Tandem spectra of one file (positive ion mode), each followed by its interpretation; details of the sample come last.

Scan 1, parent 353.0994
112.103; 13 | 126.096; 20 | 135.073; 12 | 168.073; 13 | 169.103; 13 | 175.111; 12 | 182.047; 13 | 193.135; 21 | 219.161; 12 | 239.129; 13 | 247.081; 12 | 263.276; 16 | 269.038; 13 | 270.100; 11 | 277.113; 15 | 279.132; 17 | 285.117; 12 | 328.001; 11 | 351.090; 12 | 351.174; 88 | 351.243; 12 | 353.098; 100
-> Tentative composition C18H18NaO6+. Another ion of the same compound would help confirm this. RT 185 s.

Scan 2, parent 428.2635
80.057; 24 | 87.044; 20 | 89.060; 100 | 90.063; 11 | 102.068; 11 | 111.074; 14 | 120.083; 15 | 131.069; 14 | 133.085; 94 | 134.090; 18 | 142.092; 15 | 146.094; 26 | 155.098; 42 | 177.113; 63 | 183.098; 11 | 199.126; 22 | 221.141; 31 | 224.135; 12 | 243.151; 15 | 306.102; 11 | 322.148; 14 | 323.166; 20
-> Tentative composition C22H38NO7+. This scan alone may not settle the call. RT 190 s.

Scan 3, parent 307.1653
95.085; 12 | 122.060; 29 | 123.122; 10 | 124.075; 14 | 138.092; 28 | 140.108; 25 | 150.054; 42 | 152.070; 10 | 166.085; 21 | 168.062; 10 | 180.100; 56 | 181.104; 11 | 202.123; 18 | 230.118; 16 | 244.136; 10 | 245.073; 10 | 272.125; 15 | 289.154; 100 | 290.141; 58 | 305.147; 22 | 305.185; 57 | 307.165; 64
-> Composition C16H23N2O4+; not identified further. RT 191 s.

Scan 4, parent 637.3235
269.130; 3 | 270.132; 5 C13H20NO5+ | 271.144; 10 C16H19N2O2+ | 284.153; 2 | 285.160; 11 C17H21N2O2+ | 299.176; 3 | 329.143; 3 | 343.165; 76 C19H23N2O4+ | 344.173; 100 C19H24N2O4+• | 345.175; 20 | 346.180; 2 | 469.259; 15 | 470.262; 3 | 512.186; 2 | 512.241; 9 C32H34NO5+ | 513.240; 3 | 635.300; 2 | 635.341; 3 | 637.324; 88 precursor
-> Tentative composition C34H45N4O8+. Another ion of the same compound would help confirm this. RT 192 s.

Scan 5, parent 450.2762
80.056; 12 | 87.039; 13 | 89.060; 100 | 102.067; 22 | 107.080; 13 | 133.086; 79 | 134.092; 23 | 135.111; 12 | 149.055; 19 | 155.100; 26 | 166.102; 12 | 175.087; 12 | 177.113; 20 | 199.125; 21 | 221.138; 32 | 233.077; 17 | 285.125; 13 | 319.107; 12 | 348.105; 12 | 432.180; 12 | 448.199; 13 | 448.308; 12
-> Low-mass fragments fit 133.086 C6H13O3+. RT 193 s.

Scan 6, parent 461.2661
89.059; 53 | 133.085; 48 | 144.076; 10 | 166.091; 32 | 177.113; 19 | 188.102; 16 | 191.074; 7 | 199.121; 7 | 210.116; 10 | 211.105; 8 | 214.084; 9 | 221.136; 21 | 232.130; 12 | 233.077; 20 | 234.109; 8 | 243.153; 16 | 246.134; 8 C11H20NO5+ | 249.152; 14 | 251.123; 9 C9H19N2O6+ | 251.163; 100 C15H23O3+ | 252.174; 12 C18H22N+ | 276.155; 10
-> Tentative composition C25H37N2O6+. This scan alone may not settle the call. RT 193 s.

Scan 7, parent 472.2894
87.044; 13 C4H7O2+ | 89.060; 92 C4H9O2+ | 102.069; 16 | 123.082; 9 | 124.082; 17 | 133.086; 100 C6H13O3+ | 134.090; 11 | 155.100; 24 | 164.104; 16 | 175.094; 9 | 177.112; 73 C8H17O4+ | 199.125; 14 | 221.112; 10 | 221.137; 9 | 233.079; 26 | 261.109; 29 | 265.140; 10 | 299.137; 8 | 345.146; 9 | 469.253; 18 | 469.308; 30 | 470.257; 13
-> Tentative composition C24H42NO8+. RT 195 s.

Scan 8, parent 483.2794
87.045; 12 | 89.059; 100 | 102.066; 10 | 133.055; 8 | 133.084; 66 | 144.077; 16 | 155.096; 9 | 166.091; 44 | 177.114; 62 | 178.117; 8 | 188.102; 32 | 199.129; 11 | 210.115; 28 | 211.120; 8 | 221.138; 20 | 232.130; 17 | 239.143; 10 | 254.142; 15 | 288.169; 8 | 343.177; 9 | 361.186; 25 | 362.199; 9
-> Low-mass fragments fit 144.077 C5H10N3O2+, 102.066 C3H8N3O+, 89.059 C4H9O2+. RT 195 s.

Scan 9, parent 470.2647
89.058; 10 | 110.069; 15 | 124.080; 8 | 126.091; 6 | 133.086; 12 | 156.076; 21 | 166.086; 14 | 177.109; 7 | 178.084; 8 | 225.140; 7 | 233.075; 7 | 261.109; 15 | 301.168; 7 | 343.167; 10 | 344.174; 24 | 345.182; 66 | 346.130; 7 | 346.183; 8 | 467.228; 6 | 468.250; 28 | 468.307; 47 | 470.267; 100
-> Low-mass fragments fit 166.086 C9H12NO2+, 156.076 C6H10N3O2+, 126.091 C7H12NO+. RT 197 s.

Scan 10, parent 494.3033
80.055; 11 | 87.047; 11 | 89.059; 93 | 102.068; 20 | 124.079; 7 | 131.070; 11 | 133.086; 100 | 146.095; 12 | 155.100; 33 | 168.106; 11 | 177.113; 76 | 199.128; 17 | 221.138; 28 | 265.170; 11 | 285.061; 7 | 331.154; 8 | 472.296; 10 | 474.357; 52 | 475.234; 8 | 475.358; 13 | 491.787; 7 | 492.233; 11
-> Low-mass fragments fit 133.086 C6H13O3+, 131.070 C6H11O3+, 89.059 C4H9O2+. RT 198 s.

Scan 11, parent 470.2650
156.077; 2 C6H10N3O2+ | 166.087; 4 C9H12NO2+ | 180.104; 3 | 194.081; 3 C10H12NO3+ | 211.122; 3 C14H15N2+ | 213.134; 2 | 257.133; 1 | 270.139; 2 | 271.144; 3 C16H19N2O2+ | 272.153; 3 | 273.156; 2 | 285.157; 7 C14H23NO5+• | 330.157; 2 | 344.172; 6 C19H24N2O4+• | 345.181; 54 C19H25N2O4+ | 346.133; 2 | 346.184; 14 | 347.178; 2 | 422.297; 2 | 468.248; 3 | 468.305; 7 | 470.265; 100 precursor
-> Tentative composition C26H36N3O5+. Possibly formed in the source. RT 198 s.

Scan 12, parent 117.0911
74.938; 6 | 76.932; 5 | 83.052; 8 | 89.059; 51 C4H9O2+ loss of C2H4 | 93.947; 5 | 117.091; 100 precursor
-> C6H13O2+; most likely C6H12O2 as [M+H]+. No structure assigned. RT 199 s.
Candidates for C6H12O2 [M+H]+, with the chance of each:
  ethyl butanoate, CCCC(=O)OCC 0.30
  Ethyl isobutyrate, CCOC(=O)C(C)C 0.21
  Butyl acetate, CCCCOC(C)=O 0.17
  none of these 0.32

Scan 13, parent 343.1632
83.056; 2 | 105.033; 15 C7H5O+ | 120.081; 2 | 122.093; 2 | 133.085; 2 | 148.070; 2 | 163.074; 55 C10H11O2+ | 164.081; 6 | 192.092; 2 | 204.179; 2 | 215.022; 2 | 314.199; 2 | 315.169; 2 | 321.127; 2 | 323.157; 2 | 325.114; 4 | 325.196; 2 | 332.172; 2 | 341.141; 3 | 341.192; 2 | 341.234; 3 | 343.163; 100 precursor
-> Tentative composition C17H24N2NaO4+. This scan alone may not settle the call. RT 200 s.

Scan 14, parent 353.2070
93.059; 3 | 99.043; 4 | 109.078; 5 | 126.091; 4 C7H12NO+ | 136.075; 36 C8H10NO+ | 137.077; 6 | 156.074; 3 | 164.070; 81 C9H10NO2+ | 165.074; 8 | 166.076; 3 | 182.081; 100 C9H12NO3+ | 183.086; 22 | 199.093; 4 | 237.161; 3 | 283.031; 3 | 287.089; 5 | 333.154; 3 | 343.718; 3 | 351.125; 3 | 351.173; 7 | 351.212; 31 | 351.688; 6
-> Tentative composition C18H29N2O5+. This scan alone may not settle the call. RT 202 s.
Candidates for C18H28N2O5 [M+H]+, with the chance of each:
  CC(C)(C)OC(=O)NC(C=CC(=O)OC1CCC1)CC1CCNC1=O 0.11
  none of these 0.89

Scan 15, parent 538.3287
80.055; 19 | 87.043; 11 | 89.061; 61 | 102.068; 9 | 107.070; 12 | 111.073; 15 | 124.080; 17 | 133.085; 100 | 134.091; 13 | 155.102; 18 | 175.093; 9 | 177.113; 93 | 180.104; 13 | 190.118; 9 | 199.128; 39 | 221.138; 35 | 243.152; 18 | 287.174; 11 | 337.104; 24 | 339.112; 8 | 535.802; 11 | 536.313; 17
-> Low-mass fragments fit 133.085 C6H13O3+, 107.070 C4H11O3+. RT 203 s.

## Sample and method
Species: Homo sapiens
Mass spectrometer: maXis
Preparation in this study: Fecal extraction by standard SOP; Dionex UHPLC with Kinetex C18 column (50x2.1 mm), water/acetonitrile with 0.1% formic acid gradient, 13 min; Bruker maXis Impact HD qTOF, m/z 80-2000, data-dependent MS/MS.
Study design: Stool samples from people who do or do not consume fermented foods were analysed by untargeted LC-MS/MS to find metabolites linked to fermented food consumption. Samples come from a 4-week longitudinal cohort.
Sample metadata: material: feces
Dataset: Danone fermentation study
MassIVE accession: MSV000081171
